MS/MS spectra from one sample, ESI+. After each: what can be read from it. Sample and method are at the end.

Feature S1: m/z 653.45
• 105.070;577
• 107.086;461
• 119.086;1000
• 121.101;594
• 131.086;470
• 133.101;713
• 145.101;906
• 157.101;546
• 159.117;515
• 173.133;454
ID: By mass alone: 173.133 C13H17+, 159.117 C12H15+, 157.101 C12H13+, 145.101 C11H13+, 133.101 C10H13+, 131.086 C10H11+, 119.086 C9H11+, 107.086 C8H11+, 105.070 C8H9+. Formula: undetermined. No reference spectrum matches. Eluted at 548 s.

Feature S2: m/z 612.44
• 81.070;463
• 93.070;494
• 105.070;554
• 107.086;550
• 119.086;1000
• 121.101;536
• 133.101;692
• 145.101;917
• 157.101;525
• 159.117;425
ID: By mass alone: 159.117 C12H15+, 157.101 C12H13+, 145.101 C11H13+, 133.101 C10H13+, 119.086 C9H11+, 107.086 C8H11+, 105.070 C8H9+, 93.070 C7H9+, 81.070 C6H9+. Formula: undetermined. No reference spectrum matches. Eluted at 520 s.

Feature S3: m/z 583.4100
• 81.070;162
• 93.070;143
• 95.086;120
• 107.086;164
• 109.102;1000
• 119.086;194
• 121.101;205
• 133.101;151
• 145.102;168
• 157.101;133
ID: By mass alone: 157.101 C12H13+, 145.102 C11H13+, 133.101 C10H13+, 119.086 C9H11+, 109.102 C8H13+, 107.086 C8H11+, 95.086 C7H11+, 93.070 C7H9+, 81.070 C6H9+. Formula: undetermined. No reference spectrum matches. Eluted at 545 s.

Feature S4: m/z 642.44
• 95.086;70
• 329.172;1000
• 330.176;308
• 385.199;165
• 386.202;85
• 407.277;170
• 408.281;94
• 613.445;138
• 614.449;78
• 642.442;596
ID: By mass alone: 95.086 C7H11+. Formula: undetermined. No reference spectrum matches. Eluted at 510 s.

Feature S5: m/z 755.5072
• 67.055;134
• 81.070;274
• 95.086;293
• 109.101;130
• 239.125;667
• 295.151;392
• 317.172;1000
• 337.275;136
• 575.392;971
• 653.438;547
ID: By mass alone: 109.101 C8H13+, 95.086 C7H11+, 81.070 C6H9+, 67.055 C5H7+. Formula: undetermined. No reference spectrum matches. Eluted at 526 s.

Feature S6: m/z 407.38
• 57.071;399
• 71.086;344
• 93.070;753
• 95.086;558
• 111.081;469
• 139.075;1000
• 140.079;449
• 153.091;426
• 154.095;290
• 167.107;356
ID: By mass alone: 111.081 C7H11O+, 95.086 C7H11+, 93.070 C7H9+, 71.086 C5H11+. Formula: undetermined. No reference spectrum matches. Eluted at 554 s.

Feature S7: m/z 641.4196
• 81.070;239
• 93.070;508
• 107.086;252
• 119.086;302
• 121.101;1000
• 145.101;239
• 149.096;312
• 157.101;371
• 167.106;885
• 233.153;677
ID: By mass alone: 149.096 C10H13O+, 145.101 C11H13+, 119.086 C9H11+, 107.086 C8H11+, 93.070 C7H9+, 81.070 C6H9+. Formula: undetermined. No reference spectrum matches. Eluted at 517 s.

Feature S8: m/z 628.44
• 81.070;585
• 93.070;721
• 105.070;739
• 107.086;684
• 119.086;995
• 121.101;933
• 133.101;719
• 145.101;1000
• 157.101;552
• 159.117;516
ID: By mass alone: 159.117 C12H15+, 157.101 C12H13+, 145.101 C11H13+, 133.101 C10H13+, 119.086 C9H11+, 107.086 C8H11+, 105.070 C8H9+, 93.070 C7H9+, 81.070 C6H9+. Formula: undetermined. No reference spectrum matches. Eluted at 520 s.

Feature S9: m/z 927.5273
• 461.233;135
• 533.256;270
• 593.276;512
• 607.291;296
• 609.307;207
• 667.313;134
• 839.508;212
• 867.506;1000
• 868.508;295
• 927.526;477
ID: Formula: undetermined. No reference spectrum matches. Eluted at 554 s.

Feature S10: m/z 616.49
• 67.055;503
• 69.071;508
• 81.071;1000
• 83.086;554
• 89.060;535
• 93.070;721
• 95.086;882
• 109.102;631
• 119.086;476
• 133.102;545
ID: By mass alone: 133.102 C10H13+, 119.086 C9H11+, 109.102 C8H13+, 95.086 C7H11+, 93.070 C7H9+, 89.060 C4H9O2+, 83.086 C6H11+, 69.071 C5H9+. Formula: undetermined. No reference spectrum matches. Eluted at 507 s.

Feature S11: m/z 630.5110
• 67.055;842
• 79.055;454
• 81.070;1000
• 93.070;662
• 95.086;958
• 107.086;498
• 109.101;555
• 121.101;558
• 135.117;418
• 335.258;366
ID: By mass alone: 135.117 C10H15+, 109.101 C8H13+, 107.086 C8H11+, 95.086 C7H11+, 93.070 C7H9+, 81.070 C6H9+, 79.055 C6H7+, 67.055 C5H7+. Formula: undetermined. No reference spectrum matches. Eluted at 550 s.

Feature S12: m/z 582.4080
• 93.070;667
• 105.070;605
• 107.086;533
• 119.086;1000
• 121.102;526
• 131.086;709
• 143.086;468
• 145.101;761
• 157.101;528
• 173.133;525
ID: By mass alone: 173.133 C13H17+, 157.101 C12H13+, 145.101 C11H13+, 143.086 C11H11+, 131.086 C10H11+, 119.086 C9H11+, 107.086 C8H11+, 105.070 C8H9+, 93.070 C7H9+. Formula: undetermined. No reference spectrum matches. Eluted at 524 s.

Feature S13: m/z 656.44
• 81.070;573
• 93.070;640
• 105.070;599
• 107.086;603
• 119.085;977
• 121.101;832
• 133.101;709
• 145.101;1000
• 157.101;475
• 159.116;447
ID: By mass alone: 157.101 C12H13+, 145.101 C11H13+, 133.101 C10H13+, 119.085 C9H11+, 107.086 C8H11+, 105.070 C8H9+, 93.070 C7H9+, 81.070 C6H9+. Formula: undetermined. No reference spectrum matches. Eluted at 520 s.

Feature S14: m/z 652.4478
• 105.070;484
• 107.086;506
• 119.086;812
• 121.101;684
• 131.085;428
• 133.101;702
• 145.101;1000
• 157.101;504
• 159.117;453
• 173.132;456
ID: By mass alone: 173.132 C13H17+, 159.117 C12H15+, 157.101 C12H13+, 145.101 C11H13+, 133.101 C10H13+, 131.085 C10H11+, 119.086 C9H11+, 107.086 C8H11+, 105.070 C8H9+. Formula: undetermined. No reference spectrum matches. Eluted at 550 s.

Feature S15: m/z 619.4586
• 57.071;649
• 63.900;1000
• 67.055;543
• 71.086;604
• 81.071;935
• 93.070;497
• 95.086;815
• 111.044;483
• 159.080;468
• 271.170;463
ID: By mass alone: 111.044 C6H7O2+, 95.086 C7H11+, 93.070 C7H9+, 71.086 C5H11+, 67.055 C5H7+. Formula: undetermined. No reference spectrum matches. Eluted at 511 s.

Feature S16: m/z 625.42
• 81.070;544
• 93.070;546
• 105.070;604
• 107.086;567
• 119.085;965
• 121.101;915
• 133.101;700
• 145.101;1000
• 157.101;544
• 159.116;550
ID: By mass alone: 145.101 C11H13+, 133.101 C10H13+, 119.085 C9H11+, 107.086 C8H11+, 105.070 C8H9+, 93.070 C7H9+, 81.070 C6H9+. Formula: undetermined. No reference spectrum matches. Eluted at 520 s.

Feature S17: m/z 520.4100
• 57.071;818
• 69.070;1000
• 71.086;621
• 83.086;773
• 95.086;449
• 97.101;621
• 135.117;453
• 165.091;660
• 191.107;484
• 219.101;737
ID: By mass alone: 135.117 C10H15+, 97.101 C7H13+, 95.086 C7H11+, 83.086 C6H11+, 71.086 C5H11+, 69.070 C5H9+. Formula: undetermined. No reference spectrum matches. Eluted at 528 s.

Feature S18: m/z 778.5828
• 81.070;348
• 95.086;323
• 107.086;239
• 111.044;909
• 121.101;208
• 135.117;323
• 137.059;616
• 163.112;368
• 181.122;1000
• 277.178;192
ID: By mass alone: 163.112 C11H15O+, 135.117 C10H15+, 111.044 C6H7O2+, 107.086 C8H11+, 95.086 C7H11+, 81.070 C6H9+. Formula: undetermined. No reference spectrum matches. Eluted at 525 s.

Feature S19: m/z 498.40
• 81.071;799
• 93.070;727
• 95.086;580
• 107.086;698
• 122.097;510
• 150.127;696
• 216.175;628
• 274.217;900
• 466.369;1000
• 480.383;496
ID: By mass alone: 122.097 C8H12N+, 107.086 C8H11+, 95.086 C7H11+, 93.070 C7H9+. Formula: undetermined. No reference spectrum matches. Eluted at 537 s.

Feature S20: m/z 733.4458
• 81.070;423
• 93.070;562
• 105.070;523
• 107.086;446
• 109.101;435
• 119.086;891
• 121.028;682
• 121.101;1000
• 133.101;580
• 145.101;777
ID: By mass alone: 145.101 C11H13+, 133.101 C10H13+, 119.086 C9H11+, 109.101 C8H13+, 107.086 C8H11+, 105.070 C8H9+, 93.070 C7H9+, 81.070 C6H9+. Formula: undetermined. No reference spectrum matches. Eluted at 553 s.

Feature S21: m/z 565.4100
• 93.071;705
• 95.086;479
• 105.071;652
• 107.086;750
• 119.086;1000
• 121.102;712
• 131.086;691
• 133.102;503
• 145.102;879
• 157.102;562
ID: By mass alone: 157.102 C12H13+, 145.102 C11H13+, 133.102 C10H13+, 131.086 C10H11+, 119.086 C9H11+, 107.086 C8H11+, 105.071 C8H9+, 95.086 C7H11+. Formula: undetermined. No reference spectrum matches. Eluted at 541 s.

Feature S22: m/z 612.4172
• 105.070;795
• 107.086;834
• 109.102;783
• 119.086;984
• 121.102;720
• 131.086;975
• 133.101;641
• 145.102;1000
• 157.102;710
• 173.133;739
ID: By mass alone: 173.133 C13H17+, 157.102 C12H13+, 145.102 C11H13+, 133.101 C10H13+, 131.086 C10H11+, 119.086 C9H11+, 109.102 C8H13+, 107.086 C8H11+, 105.070 C8H9+. Formula: undetermined. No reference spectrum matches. Eluted at 542 s.

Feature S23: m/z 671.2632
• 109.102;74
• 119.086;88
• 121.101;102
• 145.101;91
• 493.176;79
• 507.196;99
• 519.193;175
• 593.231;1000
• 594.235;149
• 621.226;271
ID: By mass alone: 145.101 C11H13+, 119.086 C9H11+, 109.102 C8H13+. Formula: undetermined. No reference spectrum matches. Eluted at 525 s.

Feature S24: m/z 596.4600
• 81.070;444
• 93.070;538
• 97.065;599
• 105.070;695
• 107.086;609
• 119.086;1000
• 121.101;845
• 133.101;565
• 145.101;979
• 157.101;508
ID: By mass alone: 157.101 C12H13+, 145.101 C11H13+, 133.101 C10H13+, 119.086 C9H11+, 107.086 C8H11+, 105.070 C8H9+, 97.065 C6H9O+, 93.070 C7H9+, 81.070 C6H9+. Formula: undetermined. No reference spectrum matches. Eluted at 544 s.

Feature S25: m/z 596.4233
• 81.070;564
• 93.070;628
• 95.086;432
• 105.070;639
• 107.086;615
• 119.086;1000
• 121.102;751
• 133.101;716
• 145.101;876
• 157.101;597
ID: By mass alone: 157.101 C12H13+, 145.101 C11H13+, 133.101 C10H13+, 119.086 C9H11+, 107.086 C8H11+, 105.070 C8H9+, 95.086 C7H11+, 93.070 C7H9+, 81.070 C6H9+. Formula: undetermined. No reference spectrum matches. Eluted at 513 s.

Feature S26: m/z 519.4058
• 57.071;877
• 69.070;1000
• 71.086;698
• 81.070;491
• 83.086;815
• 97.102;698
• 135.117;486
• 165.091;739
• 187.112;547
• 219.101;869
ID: By mass alone: 135.117 C10H15+, 97.102 C7H13+, 83.086 C6H11+, 81.070 C6H9+, 71.086 C5H11+, 69.070 C5H9+. Formula: undetermined. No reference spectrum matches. Eluted at 528 s.

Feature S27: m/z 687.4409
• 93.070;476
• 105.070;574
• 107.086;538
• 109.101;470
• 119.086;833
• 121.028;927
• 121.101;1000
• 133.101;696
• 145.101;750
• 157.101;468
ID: By mass alone: 157.101 C12H13+, 145.101 C11H13+, 133.101 C10H13+, 119.086 C9H11+, 109.101 C8H13+, 107.086 C8H11+, 105.070 C8H9+, 93.070 C7H9+. Formula: undetermined. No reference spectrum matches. Eluted at 552 s.

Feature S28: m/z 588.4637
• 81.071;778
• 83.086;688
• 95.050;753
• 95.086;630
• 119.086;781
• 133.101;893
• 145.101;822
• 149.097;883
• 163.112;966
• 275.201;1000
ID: By mass alone: 163.112 C11H15O+, 149.097 C10H13O+, 145.101 C11H13+, 133.101 C10H13+, 119.086 C9H11+, 95.086 C7H11+, 95.050 C6H7O+, 83.086 C6H11+, 81.071 C6H9+. Formula: undetermined. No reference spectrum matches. Eluted at 507 s.

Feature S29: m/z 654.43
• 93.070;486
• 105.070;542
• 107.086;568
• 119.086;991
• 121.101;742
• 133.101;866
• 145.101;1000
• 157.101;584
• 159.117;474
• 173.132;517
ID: By mass alone: 173.132 C13H17+, 159.117 C12H15+, 157.101 C12H13+, 145.101 C11H13+, 133.101 C10H13+, 119.086 C9H11+, 107.086 C8H11+, 105.070 C8H9+, 93.070 C7H9+. Formula: undetermined. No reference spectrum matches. Eluted at 520 s.

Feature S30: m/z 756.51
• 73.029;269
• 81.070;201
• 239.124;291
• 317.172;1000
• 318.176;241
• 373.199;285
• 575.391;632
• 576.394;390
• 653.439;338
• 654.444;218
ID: By mass alone: 81.070 C6H9+, 73.029 C3H5O2+. Formula: undetermined. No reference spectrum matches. Eluted at 525 s.

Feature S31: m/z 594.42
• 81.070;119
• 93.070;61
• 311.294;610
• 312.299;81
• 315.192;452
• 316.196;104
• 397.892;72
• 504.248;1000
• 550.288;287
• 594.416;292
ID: By mass alone: 93.070 C7H9+, 81.070 C6H9+. Formula: undetermined. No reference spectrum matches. Eluted at 508 s.

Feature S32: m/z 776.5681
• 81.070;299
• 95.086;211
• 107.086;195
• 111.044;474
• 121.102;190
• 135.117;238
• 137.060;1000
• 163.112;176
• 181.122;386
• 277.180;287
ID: By mass alone: 163.112 C11H15O+, 135.117 C10H15+, 111.044 C6H7O2+, 107.086 C8H11+, 95.086 C7H11+, 81.070 C6H9+. Formula: undetermined. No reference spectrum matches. Eluted at 510 s.

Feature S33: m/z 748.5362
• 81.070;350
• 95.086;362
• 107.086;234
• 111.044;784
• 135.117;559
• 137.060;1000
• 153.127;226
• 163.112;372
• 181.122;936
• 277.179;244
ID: By mass alone: 163.112 C11H15O+, 153.127 C10H17O+, 135.117 C10H15+, 111.044 C6H7O2+, 107.086 C8H11+, 95.086 C7H11+, 81.070 C6H9+. Formula: undetermined. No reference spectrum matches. Eluted at 511 s.

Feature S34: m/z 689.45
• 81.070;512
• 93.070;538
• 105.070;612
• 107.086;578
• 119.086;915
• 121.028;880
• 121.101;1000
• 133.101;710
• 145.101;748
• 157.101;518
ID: By mass alone: 157.101 C12H13+, 145.101 C11H13+, 133.101 C10H13+, 119.086 C9H11+, 107.086 C8H11+, 105.070 C8H9+, 93.070 C7H9+, 81.070 C6H9+. Formula: undetermined. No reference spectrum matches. Eluted at 553 s.

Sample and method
Organism: Euphorbiaceae
Acquired on: Q-Exactive Plus
Preparation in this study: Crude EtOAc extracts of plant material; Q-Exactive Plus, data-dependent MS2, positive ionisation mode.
Material: plant crude extract
Setting: New Caledonia
Extract: ethyl acetate
Method: Q-Exactive Plus, ddMS2, positive mode
Dataset: New Caledonian Euphorbiaceae part1
